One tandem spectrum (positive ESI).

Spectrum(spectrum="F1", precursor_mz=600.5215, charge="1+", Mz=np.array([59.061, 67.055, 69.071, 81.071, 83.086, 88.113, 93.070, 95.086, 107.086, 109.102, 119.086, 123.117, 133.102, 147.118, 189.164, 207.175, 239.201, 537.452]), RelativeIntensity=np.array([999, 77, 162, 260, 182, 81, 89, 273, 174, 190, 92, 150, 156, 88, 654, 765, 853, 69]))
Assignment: Best ion formula, uncertain: C35H70NO6+. RT 3.9 min.
Annotated peaks: 67.055 C5H7+; 69.071 C5H9+; 81.071 C6H9+; 83.086 C6H11+; 93.070 C7H9+; 95.086 C7H11+; 107.086 C8H11+; 109.102 C8H13+; 119.086 C9H11+; 123.117 C9H15+; 133.102 C10H13+; 147.118 C11H15+; 189.164 C14H21+; 207.175 C14H23O+; 239.201 C15H27O2+; 537.452 C33H61O5+ (C2H9NO lost)

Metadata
Sample origin: Homo sapiens
Sample: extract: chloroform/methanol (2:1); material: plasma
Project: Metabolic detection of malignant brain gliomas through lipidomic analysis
